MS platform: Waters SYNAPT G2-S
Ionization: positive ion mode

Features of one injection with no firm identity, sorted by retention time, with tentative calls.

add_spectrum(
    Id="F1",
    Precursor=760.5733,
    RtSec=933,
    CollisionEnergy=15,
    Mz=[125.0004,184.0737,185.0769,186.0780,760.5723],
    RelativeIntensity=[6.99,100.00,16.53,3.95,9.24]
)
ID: Tentatively the lipid PC 34:2 (C42H80NO8P, [M+H]+). What was isolated is the M+2 isotope of that ion.

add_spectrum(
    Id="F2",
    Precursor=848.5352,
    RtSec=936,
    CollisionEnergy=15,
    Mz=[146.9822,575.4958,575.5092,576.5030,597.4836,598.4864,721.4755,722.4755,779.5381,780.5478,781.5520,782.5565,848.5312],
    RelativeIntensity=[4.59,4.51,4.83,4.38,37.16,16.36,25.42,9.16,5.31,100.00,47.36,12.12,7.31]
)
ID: Ion formula probably C45H80NNaO10P+. Another ion of the same compound would help confirm this.

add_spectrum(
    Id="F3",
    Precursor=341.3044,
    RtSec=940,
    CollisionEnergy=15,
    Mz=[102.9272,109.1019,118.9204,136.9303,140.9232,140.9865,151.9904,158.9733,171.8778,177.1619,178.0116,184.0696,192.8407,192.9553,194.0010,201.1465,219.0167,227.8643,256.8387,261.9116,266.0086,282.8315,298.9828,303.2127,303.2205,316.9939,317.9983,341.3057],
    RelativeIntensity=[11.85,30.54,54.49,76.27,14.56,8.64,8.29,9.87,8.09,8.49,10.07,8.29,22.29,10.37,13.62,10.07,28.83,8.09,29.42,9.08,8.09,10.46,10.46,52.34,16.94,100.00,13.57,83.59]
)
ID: Ion formula probably C21H41O3+. May be an in-source fragment. Much of the strong signal is not assigned to this ion.

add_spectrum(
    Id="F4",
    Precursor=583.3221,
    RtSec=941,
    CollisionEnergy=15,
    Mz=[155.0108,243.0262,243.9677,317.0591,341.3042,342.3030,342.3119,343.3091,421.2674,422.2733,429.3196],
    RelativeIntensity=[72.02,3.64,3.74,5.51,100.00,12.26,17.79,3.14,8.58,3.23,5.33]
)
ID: Likely the lipid LPI 18:0 (C27H53O12P, [M+H-H2O]+).
Peak assignments: 429.3196 = C24H45O6+; 341.3042 = C21H41O3+; 155.0108 = C3H8O5P+

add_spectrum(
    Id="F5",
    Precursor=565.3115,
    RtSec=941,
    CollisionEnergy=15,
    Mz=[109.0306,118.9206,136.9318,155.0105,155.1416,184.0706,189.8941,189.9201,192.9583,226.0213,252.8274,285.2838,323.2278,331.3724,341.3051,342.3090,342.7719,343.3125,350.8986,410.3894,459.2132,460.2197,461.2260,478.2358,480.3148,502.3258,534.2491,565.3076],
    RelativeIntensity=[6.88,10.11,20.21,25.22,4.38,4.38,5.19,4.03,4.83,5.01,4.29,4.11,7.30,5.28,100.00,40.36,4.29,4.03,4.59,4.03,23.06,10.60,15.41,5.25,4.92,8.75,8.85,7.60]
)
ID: Ion formula probably C27H50O10P+. Another ion of the same compound would help confirm this.
Peak assignments: 341.3051 = C21H41O3+; 155.0105 = C3H8O5P+

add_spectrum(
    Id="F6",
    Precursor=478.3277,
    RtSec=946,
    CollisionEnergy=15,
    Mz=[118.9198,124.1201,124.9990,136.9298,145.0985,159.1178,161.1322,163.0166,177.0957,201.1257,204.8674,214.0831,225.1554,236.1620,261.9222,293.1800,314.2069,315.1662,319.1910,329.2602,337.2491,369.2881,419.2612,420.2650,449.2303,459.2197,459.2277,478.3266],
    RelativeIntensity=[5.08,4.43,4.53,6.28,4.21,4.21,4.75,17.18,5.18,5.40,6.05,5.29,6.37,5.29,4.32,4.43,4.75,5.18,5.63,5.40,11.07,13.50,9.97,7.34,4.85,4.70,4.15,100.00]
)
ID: No confident formula. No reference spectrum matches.

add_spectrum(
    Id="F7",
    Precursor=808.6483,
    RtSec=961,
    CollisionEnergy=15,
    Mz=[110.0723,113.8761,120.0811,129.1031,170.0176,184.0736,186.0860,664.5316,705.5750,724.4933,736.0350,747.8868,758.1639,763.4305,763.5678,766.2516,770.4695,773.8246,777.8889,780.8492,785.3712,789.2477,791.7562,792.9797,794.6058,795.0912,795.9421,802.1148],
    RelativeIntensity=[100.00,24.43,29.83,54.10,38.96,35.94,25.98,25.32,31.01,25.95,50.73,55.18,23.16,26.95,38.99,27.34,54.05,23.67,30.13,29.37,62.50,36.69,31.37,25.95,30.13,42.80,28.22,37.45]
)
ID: Likely multiply charged ion. Another ion of the same compound would help confirm this. The spectrum may be mixed.

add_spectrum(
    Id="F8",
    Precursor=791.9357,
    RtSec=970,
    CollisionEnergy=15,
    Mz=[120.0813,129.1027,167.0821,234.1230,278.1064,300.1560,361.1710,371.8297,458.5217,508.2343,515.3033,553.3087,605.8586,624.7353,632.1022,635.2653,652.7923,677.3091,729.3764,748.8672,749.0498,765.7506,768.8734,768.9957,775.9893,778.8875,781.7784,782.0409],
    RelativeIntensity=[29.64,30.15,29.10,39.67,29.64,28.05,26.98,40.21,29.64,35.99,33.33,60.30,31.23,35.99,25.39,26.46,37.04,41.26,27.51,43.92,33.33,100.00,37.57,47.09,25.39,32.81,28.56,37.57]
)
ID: No confident formula. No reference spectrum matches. The spectrum may be mixed.

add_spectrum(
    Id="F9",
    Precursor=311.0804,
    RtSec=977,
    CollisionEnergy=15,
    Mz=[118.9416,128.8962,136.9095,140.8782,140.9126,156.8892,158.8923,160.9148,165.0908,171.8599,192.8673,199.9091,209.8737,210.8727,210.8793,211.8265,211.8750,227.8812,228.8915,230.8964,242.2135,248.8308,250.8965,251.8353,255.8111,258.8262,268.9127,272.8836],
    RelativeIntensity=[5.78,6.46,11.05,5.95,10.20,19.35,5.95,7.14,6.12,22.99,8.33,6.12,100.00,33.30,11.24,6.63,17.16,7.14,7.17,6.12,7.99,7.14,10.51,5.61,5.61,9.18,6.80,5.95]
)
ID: Ion formula probably C12H15N4O4S+. Much of the strong signal is not assigned to this ion.

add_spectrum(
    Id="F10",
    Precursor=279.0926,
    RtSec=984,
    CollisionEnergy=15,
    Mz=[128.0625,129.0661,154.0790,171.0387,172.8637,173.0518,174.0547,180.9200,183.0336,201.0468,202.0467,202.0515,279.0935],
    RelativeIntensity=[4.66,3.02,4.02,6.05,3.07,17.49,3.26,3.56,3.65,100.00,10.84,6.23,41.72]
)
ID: [M+H]+ of C18H15OP, probably Triphenylphosphine oxide, O=P(c1ccccc1)(c1ccccc1)c1ccccc1. This scan alone may not settle the call.
Possible structures for C18H15OP [M+H]+ (probability): Triphenylphosphine oxide, O=P(c1ccccc1)(c1ccccc1)c1ccccc1: 0.78; none of these: 0.22
Peak assignments: 279.0935 = C18H16OP+ (precursor); 201.0468 = C12H10OP+

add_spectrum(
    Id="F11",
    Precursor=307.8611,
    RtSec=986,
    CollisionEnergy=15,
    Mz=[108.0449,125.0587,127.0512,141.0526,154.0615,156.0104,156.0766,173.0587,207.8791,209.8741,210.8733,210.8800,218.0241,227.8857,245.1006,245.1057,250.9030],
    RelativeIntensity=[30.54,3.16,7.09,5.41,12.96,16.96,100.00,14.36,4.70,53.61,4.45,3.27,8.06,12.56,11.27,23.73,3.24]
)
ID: Likely inorganic or metal-containing ion. This scan alone may not settle the call.

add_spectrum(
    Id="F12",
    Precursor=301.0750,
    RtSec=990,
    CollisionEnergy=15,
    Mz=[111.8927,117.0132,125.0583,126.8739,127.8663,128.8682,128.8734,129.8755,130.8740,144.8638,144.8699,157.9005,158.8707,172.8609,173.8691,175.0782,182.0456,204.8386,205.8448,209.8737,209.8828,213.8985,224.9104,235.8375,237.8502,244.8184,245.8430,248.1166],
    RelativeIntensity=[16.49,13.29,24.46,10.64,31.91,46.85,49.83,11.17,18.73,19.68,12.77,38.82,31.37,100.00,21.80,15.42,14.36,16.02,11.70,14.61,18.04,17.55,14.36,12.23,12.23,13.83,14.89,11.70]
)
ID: The ion is C18H15NaOP+. Another ion of the same compound would help confirm this. Much of the strong signal is not assigned to this ion.

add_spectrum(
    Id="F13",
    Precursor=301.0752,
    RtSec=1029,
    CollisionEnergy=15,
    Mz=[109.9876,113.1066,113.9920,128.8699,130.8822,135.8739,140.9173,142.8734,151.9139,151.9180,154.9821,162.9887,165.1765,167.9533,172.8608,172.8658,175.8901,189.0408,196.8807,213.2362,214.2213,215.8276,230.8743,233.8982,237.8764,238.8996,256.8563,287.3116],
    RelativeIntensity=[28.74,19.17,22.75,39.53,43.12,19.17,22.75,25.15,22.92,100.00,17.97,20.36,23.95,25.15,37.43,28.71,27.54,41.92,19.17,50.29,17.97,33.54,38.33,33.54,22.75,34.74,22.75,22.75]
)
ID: The ion is C18H15NaOP+. Another ion of the same compound would help confirm this. Much of the strong signal is not assigned to this ion.

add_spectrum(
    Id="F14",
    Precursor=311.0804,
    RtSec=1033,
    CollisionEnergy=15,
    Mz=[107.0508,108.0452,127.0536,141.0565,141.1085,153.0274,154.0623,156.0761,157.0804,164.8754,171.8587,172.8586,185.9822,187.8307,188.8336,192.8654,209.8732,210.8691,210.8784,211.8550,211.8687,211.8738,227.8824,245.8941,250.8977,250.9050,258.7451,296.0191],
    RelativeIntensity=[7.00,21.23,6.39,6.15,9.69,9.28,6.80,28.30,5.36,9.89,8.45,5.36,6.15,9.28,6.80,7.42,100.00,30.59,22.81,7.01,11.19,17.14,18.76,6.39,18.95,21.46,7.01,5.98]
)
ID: Ion formula probably C12H15N4O4S+. Much of the strong signal is not assigned to this ion.

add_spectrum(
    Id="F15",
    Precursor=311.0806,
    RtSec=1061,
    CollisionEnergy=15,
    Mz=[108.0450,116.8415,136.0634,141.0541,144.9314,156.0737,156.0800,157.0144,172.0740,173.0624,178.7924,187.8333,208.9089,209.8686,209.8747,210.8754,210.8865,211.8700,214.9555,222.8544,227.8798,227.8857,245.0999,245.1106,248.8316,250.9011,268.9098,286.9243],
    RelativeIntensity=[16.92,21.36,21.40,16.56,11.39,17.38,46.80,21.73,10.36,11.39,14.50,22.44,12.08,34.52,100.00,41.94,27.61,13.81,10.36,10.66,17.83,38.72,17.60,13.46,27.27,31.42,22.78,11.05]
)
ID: Ion formula probably C12H15N4O4S+. This scan alone may not settle the call. Much of the strong signal is not assigned to this ion.

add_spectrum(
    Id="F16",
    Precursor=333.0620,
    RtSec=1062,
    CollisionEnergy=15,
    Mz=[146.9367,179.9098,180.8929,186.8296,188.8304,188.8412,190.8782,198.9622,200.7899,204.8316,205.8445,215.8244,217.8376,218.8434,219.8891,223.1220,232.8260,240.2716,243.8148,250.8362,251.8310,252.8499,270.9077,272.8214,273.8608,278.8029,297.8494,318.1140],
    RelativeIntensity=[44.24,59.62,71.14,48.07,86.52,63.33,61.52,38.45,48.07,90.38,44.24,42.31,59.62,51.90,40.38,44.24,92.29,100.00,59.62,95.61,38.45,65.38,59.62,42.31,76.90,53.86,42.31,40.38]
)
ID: Ion formula probably C12H14N4NaO4S+. Another ion of the same compound would help confirm this. Much of the strong signal is not assigned to this ion.

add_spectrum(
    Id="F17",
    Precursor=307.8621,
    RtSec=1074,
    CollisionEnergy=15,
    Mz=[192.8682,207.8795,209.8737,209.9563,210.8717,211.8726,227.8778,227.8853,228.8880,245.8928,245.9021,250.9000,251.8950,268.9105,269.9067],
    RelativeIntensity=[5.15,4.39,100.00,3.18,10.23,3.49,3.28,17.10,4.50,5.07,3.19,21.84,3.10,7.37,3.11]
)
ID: Likely inorganic or metal-containing ion.

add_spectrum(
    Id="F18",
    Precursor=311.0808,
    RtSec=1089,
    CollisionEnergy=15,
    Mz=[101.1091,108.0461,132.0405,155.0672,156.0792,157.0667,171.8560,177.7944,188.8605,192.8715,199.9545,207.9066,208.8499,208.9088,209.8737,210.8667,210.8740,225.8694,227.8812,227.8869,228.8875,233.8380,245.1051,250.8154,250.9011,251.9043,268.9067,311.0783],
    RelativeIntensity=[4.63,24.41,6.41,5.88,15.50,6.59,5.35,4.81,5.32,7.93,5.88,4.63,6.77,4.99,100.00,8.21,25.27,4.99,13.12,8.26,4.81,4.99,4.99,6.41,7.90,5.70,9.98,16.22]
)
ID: Ion formula probably C12H15N4O4S+. This scan alone may not settle the call. Much of the strong signal is not assigned to this ion.

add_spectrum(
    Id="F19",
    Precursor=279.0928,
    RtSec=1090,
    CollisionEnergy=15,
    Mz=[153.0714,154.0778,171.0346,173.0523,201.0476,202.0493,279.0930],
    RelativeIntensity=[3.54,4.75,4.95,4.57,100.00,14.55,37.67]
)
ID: Best structure, with high confidence: Triphenylphosphine oxide, O=P(c1ccccc1)(c1ccccc1)c1ccccc1 (C18H15OP, [M+H]+). This scan alone may not settle the call.
Possible structures for C18H15OP [M+H]+ (probability): Triphenylphosphine oxide, O=P(c1ccccc1)(c1ccccc1)c1ccccc1: 0.93; none of these: 0.07
Peak assignments: 279.0930 = C18H16OP+ (precursor); 201.0476 = C12H10OP+
